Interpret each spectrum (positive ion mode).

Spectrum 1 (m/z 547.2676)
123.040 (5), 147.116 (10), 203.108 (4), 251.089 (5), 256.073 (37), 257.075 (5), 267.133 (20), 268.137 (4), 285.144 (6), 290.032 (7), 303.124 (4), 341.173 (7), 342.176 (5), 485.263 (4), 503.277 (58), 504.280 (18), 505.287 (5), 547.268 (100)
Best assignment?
Mass differences fit CO2 to 503.277. By mass alone: 147.116 C11H15+. Formula: undetermined. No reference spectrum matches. Retention 5.2 min.

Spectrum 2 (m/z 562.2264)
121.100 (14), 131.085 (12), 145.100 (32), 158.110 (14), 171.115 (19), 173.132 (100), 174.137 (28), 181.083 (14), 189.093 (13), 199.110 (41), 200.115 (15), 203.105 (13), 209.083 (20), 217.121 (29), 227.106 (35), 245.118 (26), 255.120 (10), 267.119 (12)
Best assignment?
By mass alone: 173.132 C13H17+, 145.100 C11H13+, 131.085 C10H11+. Formula: undetermined. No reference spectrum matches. Retention 5.1 min.

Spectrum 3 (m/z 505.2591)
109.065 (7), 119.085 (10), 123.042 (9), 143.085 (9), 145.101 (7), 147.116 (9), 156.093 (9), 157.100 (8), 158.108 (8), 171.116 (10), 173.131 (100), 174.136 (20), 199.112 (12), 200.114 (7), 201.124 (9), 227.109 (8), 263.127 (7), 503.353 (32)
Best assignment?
Ion formula probably C31H37O6+. Confidence 0.52. Retention 5.3 min.

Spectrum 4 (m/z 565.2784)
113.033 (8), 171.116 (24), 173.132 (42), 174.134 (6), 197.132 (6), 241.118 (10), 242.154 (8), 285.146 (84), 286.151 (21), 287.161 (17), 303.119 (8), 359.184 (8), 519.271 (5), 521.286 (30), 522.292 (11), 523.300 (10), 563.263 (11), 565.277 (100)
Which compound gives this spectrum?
Mass differences fit CO2 to 521.286. By mass alone: 173.132 C13H17+, 171.116 C13H15+, 113.033 C4H5N2O2+. Formula: undetermined. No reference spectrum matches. Retention 4.5 min.

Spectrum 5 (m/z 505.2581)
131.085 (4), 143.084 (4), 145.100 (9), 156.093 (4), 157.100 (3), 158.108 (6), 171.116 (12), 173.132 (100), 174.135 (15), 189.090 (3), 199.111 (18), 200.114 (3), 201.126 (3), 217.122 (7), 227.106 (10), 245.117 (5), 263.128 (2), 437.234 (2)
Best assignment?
Ion formula probably C31H37O6+. Confidence 0.52. Retention 4.5 min.

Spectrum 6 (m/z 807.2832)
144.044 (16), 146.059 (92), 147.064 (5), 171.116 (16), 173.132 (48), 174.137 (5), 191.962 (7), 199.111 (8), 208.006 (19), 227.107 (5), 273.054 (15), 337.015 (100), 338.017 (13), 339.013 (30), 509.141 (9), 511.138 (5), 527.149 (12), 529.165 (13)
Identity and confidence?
By mass alone: 173.132 C13H17+, 171.116 C13H15+. Formula: undetermined. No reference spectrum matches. Retention 4.8 min.

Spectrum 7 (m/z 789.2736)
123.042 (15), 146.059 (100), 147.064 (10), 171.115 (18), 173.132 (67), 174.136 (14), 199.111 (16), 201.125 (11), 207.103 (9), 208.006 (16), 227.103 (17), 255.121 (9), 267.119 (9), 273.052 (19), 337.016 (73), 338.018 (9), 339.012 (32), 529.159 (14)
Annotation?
By mass alone: 173.132 C13H17+. Formula: undetermined. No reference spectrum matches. Retention 4.9 min.

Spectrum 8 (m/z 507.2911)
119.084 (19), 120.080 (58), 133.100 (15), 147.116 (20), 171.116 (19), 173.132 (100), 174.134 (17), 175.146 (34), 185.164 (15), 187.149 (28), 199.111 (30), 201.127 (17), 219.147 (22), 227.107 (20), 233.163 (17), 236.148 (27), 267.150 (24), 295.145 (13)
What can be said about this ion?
By mass alone: 173.132 C13H17+, 171.116 C13H15+, 147.116 C11H15+, 133.100 C10H13+, 120.080 C8H10N+. Often a marker: 120.080 (phenylalanine immonium); isomers are possible. Formula: undetermined. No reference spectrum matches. Retention 4.9 min.

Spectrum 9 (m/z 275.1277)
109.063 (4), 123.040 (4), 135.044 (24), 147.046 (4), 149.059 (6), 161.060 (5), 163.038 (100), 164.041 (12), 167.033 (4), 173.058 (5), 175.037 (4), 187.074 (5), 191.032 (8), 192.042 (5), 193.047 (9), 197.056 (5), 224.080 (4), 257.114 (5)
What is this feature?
Fragment formulas: 163.038 C9H7O3+, 135.044 C8H7O2+. Likely formula C16H18O4 ([M+H]+, ion C16H19O4+). Confidence 0.76. Retention 4.3 min.

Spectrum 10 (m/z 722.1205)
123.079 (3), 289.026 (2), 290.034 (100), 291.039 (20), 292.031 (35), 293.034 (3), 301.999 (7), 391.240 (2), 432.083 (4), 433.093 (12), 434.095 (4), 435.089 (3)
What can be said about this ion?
Formula: undetermined. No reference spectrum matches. Retention 4.9 min.

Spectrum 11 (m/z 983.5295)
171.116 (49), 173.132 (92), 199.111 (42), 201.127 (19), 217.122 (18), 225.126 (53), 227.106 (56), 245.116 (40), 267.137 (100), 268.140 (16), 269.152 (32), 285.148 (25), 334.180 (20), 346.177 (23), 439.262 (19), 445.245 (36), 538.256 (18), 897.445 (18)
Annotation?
By mass alone: 173.132 C13H17+, 171.116 C13H15+. Formula: undetermined. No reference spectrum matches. Retention 5.3 min.

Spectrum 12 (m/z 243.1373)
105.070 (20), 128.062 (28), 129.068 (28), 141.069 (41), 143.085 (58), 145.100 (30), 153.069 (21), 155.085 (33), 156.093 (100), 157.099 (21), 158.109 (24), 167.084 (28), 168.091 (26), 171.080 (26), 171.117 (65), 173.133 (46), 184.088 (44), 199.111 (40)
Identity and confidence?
Ion formula probably C16H19O2+. Confidence 0.78. Retention 4.6 min.

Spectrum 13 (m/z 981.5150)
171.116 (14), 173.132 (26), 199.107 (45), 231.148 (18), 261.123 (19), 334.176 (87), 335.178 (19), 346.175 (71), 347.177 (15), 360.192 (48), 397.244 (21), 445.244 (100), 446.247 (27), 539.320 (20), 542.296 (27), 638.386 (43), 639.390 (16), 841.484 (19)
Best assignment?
By mass alone: 173.132 C13H17+, 171.116 C13H15+. Formula: undetermined. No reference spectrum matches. Retention 5.3 min.

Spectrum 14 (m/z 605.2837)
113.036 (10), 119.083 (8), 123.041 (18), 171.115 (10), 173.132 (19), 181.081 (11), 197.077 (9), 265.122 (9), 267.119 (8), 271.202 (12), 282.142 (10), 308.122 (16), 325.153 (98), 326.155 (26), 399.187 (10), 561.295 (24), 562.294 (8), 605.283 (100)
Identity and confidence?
By mass alone: 173.132 C13H17+. Formula candidates: C32H42N2NaO8+ 0.19. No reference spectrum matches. Retention 4.2 min.

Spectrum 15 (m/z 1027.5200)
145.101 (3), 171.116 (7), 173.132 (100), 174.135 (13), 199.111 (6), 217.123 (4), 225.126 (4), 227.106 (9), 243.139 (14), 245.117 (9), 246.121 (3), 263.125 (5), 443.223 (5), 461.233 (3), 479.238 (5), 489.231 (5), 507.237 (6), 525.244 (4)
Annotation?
By mass alone: 173.132 C13H17+, 171.116 C13H15+. Formula: undetermined. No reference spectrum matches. Retention 4.9 min.

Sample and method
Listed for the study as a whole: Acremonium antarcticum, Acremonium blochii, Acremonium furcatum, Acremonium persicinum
Instrument: impact HD
Preparation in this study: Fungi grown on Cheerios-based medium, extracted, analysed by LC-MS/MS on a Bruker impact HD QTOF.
Medium: Cheerios-based medium
Method: LC-MS/MS, Bruker impact HD
Dataset: Metabolomic fungi samples grown on a Cheerios-based medium
Tags: Metabolomic, fungi, Microbes, Cheerios
Accession: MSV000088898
